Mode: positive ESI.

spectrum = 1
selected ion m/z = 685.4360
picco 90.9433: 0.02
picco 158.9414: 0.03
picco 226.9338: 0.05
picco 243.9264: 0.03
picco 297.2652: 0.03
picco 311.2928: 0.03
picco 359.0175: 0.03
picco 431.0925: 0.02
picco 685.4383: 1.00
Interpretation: Tentative composition C42H63NaO4P+. This ion alone may not settle the call. RT 536 s.

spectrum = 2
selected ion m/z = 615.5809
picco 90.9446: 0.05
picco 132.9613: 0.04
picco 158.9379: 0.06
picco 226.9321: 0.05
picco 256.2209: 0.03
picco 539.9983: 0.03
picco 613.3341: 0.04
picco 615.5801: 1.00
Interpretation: Reads as inorganic or metal-containing ion. Confidence 0.80. RT 539 s.

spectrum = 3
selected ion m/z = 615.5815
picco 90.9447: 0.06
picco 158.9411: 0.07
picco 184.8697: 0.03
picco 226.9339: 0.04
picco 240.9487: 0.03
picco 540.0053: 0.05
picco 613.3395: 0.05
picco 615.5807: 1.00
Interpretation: Reads as inorganic or metal-containing ion. Confidence 0.80. RT 541 s.

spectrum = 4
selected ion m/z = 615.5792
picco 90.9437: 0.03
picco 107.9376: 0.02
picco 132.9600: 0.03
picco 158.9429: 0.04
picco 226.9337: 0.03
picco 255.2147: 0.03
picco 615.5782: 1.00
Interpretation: Reads as inorganic or metal-containing ion. Confidence 0.80. RT 543 s.

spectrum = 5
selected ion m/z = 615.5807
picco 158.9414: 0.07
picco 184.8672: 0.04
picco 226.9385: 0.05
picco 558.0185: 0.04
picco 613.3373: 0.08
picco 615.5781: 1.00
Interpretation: Reads as inorganic or metal-containing ion. Confidence 0.80. RT 544 s.

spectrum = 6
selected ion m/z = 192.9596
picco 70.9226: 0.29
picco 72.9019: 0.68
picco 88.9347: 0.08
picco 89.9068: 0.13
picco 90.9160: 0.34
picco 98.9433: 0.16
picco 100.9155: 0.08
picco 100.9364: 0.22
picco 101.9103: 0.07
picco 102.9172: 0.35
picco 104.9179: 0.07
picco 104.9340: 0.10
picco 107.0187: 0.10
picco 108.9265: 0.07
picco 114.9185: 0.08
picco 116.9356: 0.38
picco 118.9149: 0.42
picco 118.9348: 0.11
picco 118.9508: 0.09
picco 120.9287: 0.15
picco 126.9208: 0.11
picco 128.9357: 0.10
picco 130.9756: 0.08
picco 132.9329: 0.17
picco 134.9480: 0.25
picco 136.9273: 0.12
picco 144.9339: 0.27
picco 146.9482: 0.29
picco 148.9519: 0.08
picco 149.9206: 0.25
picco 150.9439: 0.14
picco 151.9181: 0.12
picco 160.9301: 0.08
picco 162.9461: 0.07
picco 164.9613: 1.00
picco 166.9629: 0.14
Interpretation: Reads as inorganic or metal-containing ion. Confidence 0.80. RT 567 s.

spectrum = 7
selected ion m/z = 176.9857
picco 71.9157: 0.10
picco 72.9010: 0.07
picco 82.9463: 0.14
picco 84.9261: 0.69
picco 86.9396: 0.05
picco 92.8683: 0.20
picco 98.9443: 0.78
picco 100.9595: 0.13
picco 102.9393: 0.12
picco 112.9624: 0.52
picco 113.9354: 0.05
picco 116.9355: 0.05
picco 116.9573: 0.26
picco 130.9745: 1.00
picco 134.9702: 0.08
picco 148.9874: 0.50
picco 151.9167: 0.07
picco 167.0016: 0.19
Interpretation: Reads as inorganic or metal-containing ion. Confidence 0.80. RT 569 s.

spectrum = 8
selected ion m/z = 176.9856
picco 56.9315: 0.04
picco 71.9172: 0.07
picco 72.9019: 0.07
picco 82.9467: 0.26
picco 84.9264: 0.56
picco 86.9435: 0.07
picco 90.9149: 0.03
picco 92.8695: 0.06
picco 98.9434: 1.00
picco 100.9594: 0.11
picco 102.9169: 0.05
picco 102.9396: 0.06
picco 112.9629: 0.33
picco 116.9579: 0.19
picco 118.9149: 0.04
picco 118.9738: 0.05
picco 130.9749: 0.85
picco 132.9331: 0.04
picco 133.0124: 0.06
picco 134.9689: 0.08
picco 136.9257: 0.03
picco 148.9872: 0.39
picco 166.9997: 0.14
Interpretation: Reads as inorganic or metal-containing ion. Confidence 0.80. RT 570 s.

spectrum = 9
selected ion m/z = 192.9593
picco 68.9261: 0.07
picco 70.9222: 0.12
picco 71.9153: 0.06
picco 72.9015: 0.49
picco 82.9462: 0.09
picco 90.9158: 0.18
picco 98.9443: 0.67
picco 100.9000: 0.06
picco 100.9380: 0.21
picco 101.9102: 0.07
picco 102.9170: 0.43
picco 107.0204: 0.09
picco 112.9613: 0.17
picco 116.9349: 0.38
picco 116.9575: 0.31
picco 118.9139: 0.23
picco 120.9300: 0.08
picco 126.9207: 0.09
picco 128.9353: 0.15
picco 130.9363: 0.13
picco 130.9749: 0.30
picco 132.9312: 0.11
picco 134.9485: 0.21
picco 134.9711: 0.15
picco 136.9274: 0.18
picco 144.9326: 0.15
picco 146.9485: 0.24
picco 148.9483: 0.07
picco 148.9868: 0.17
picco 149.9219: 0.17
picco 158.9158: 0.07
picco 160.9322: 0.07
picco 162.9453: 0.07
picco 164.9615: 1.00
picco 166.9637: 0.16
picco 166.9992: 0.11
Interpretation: Reads as inorganic or metal-containing ion. Confidence 0.80. RT 571 s.

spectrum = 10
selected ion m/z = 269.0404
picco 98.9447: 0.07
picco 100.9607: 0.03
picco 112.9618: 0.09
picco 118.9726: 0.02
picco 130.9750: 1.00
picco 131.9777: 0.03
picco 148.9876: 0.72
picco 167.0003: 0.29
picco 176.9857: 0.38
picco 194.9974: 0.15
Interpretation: Reads as inorganic or metal-containing ion. Confidence 0.80. RT 571 s.

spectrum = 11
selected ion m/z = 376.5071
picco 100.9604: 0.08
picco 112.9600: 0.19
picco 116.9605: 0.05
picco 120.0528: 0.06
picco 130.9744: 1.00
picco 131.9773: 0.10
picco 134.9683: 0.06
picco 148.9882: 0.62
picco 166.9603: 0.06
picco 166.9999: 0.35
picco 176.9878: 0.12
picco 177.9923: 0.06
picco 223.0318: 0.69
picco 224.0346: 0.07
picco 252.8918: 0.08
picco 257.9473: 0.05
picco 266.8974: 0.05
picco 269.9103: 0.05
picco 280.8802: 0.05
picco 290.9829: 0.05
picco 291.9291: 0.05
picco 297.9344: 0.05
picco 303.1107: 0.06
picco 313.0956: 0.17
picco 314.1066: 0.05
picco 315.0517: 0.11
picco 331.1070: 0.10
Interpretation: Reads as inorganic or metal-containing ion. This scan alone may not settle the call. Confidence 0.78. RT 571 s.

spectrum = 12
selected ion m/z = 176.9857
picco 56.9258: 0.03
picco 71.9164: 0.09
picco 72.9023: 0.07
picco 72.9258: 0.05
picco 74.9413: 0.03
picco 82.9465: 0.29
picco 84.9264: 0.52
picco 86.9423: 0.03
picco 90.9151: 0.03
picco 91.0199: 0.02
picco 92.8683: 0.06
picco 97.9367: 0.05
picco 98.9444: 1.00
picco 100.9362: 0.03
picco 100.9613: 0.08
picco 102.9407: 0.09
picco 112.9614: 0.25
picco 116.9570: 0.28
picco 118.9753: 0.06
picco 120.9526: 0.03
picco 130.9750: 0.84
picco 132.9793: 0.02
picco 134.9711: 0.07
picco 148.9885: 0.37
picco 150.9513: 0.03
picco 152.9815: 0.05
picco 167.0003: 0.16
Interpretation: Reads as inorganic or metal-containing ion. Confidence 0.80. RT 572 s.

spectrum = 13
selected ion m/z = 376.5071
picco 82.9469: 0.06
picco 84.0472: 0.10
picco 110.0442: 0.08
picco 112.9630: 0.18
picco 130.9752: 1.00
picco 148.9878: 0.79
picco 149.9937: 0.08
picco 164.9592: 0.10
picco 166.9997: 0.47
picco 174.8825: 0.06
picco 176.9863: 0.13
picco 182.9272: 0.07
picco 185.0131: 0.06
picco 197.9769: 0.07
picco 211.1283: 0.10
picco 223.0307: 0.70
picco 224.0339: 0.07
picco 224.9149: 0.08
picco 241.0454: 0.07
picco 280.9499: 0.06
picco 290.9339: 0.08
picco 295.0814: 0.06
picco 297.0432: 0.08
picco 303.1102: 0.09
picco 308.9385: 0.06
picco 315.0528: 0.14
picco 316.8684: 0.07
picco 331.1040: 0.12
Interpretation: Reads as inorganic or metal-containing ion. This scan alone may not settle the call. Confidence 0.78. RT 574 s.

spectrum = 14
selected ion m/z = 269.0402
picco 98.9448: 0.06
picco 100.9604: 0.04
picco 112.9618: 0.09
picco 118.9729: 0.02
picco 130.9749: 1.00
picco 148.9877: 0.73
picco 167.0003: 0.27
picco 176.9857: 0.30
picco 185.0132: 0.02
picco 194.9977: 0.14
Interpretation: Reads as inorganic or metal-containing ion. Confidence 0.80. RT 574 s.

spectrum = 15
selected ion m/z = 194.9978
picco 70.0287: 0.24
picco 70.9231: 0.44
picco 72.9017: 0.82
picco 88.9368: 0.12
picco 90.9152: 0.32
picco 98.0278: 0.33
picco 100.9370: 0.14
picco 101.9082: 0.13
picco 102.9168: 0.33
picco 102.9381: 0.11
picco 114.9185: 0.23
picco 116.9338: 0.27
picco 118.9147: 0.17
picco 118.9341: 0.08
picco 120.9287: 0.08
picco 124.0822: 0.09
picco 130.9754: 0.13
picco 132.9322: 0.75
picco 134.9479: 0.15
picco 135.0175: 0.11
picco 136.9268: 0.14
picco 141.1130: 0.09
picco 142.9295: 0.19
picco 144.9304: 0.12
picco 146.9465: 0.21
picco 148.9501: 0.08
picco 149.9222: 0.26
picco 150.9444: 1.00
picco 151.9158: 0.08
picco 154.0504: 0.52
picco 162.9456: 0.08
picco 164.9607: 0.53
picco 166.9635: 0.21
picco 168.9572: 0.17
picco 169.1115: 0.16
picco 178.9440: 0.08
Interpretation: Reads as inorganic or metal-containing ion. Confidence 0.80. RT 574 s.

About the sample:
Source given for the study: Skin microbe isolates
Instrument: impact HD
Sample: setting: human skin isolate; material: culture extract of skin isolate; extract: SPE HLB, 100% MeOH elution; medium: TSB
Study: Human Skin Microbiome Isolates
